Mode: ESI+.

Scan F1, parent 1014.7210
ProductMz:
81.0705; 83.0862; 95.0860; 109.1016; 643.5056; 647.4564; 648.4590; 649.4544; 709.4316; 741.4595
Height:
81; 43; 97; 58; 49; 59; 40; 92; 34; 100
Fragments with one fitting formula: 109.1016 C8H13+, 95.0860 C7H11+, 83.0862 C6H11+, 81.0705 C6H9+. Retention 12.5 min.

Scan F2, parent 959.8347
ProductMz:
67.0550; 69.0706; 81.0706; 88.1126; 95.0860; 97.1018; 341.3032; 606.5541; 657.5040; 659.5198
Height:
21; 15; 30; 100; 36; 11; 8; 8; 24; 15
Best ion formula, uncertain: C59H111N2O7+. Another ion of the same compound would help confirm this. Confidence 0.72. Retention 12.5 min.
Peak assignments: 67.0550: C5H7+; 69.0706: C5H9+; 81.0706: C6H9+; 88.1126: C5H14N+; 95.0860: C7H11+; 97.1018: C7H13+

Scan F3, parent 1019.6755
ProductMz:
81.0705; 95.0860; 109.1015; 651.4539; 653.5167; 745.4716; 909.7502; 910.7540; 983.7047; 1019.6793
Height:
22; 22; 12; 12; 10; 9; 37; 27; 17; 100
Precursor loses HCl to 983.7047. Fragments with one fitting formula: 109.1015 C8H13+, 95.0860 C7H11+, 81.0705 C6H9+. Retention 12.5 min.

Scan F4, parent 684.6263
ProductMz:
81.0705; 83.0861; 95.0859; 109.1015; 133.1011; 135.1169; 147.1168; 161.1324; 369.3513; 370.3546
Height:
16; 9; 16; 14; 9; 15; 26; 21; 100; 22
Likely formula C45H78O3 ([M+NH4]+, ion C45H82NO3+). Confidence 0.90. Retention 12.5 min.
Peak assignments: 81.0705: C6H9+; 83.0861: C6H11+; 95.0859: C7H11+; 109.1015: C8H13+; 133.1011: C10H13+; 135.1169: C10H15+; 147.1168: C11H15+; 161.1324: C12H17+; 369.3513: C27H45+

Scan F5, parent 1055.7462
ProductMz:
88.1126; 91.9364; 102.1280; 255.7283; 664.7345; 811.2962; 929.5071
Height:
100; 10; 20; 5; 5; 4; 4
Fragments with one fitting formula: 102.1280 C6H16N+, 88.1126 C5H14N+. Retention 12.5 min.

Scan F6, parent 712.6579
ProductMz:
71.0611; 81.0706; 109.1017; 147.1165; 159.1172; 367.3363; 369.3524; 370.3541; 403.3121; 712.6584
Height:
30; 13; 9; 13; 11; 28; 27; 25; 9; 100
Ion formula C47H86NO3+; adduct and structure open. Class: Steroids and steroid derivatives. A better scan would help confirm this. Confidence 0.94. Retention 12.5 min.
Peak assignments: 81.0706: C6H9+; 109.1017: C8H13+; 147.1165: C11H15+; 159.1172: C12H15+; 367.3363: C27H43+; 369.3524: C27H45+; 403.3121: C25H41NO3+•; 712.6584: C47H86NO3+ precursor

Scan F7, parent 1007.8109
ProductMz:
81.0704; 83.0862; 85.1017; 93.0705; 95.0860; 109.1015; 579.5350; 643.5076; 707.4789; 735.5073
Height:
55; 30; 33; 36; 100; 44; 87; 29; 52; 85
Fragments with one fitting formula: 109.1015 C8H13+, 95.0860 C7H11+, 93.0705 C7H9+, 85.1017 C6H13+, 83.0862 C6H11+, 81.0704 C6H9+. Retention 12.5 min.

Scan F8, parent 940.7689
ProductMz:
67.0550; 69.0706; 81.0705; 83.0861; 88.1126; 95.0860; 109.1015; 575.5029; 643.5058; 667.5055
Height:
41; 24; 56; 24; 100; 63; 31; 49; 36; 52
Fragments with one fitting formula: 109.1015 C8H13+, 95.0860 C7H11+, 88.1126 C5H14N+, 83.0861 C6H11+, 81.0705 C6H9+, 69.0706 C5H9+, 67.0550 C5H7+. Retention 12.5 min.

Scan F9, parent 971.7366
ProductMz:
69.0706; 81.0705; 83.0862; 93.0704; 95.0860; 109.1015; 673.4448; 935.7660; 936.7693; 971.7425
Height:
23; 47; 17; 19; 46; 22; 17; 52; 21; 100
Precursor loses HCl to 935.7660. Fragments with one fitting formula: 109.1015 C8H13+, 95.0860 C7H11+, 93.0704 C7H9+, 83.0862 C6H11+, 81.0705 C6H9+, 69.0706 C5H9+. Retention 12.6 min.

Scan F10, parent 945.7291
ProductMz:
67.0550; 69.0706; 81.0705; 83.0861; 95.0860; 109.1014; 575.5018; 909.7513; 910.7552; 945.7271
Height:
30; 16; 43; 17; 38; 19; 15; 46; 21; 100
Best ion formula, uncertain: C59H102KO6+. Another ion of the same compound would help confirm this. Confidence 0.83. Retention 12.5 min.
Peak assignments: 67.0550: C5H7+; 69.0706: C5H9+; 81.0705: C6H9+; 83.0861: C6H11+; 95.0860: C7H11+; 109.1014: C8H13+; 575.5018: C37H67O4+; 945.7271: C59H102KO6+ precursor

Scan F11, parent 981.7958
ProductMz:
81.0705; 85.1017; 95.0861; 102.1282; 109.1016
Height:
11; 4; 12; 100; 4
Fragments with one fitting formula: 102.1282 C6H16N+, 95.0861 C7H11+, 81.0705 C6H9+. Retention 12.5 min.

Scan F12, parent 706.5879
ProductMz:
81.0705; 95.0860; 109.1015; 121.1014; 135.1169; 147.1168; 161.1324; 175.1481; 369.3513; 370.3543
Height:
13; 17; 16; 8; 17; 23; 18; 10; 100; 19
Fragments with one fitting formula: 161.1324 C12H17+, 147.1168 C11H15+, 135.1169 C10H15+, 121.1014 C9H13+, 109.1015 C8H13+, 95.0860 C7H11+, 81.0705 C6H9+. Retention 12.5 min.

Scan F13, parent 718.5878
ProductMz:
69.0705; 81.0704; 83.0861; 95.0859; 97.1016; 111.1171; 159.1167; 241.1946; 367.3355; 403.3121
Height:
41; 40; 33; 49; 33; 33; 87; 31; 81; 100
Fragments with one fitting formula: 159.1167 C12H15+, 111.1171 C8H15+, 97.1016 C7H13+, 95.0859 C7H11+, 83.0861 C6H11+, 81.0704 C6H9+, 69.0705 C5H9+. Tentative formulas, best first: C44H81NO4P+ (score 0.16, explains 100%). Retention 12.5 min.

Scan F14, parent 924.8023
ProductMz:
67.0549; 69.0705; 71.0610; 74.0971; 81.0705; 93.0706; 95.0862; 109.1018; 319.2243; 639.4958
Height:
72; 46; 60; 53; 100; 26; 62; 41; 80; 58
Ion formula C59H106NO6+; adduct and structure open. A better scan would help confirm this. Confidence 0.98. Retention 12.5 min.
Peak assignments: 67.0549: C5H7+; 69.0705: C5H9+; 81.0705: C6H9+; 93.0706: C7H9+; 95.0862: C7H11+; 109.1018: C8H13+

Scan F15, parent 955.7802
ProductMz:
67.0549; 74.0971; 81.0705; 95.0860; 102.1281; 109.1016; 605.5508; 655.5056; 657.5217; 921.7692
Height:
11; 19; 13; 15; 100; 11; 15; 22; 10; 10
Fragments with one fitting formula: 109.1016 C8H13+, 102.1281 C6H16N+, 95.0860 C7H11+, 81.0705 C6H9+, 74.0971 C4H12N+, 67.0549 C5H7+. Retention 12.5 min.

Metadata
Sample origin: Homo sapiens
Material: plasma
Extract: chloroform/methanol (2:1)
Title: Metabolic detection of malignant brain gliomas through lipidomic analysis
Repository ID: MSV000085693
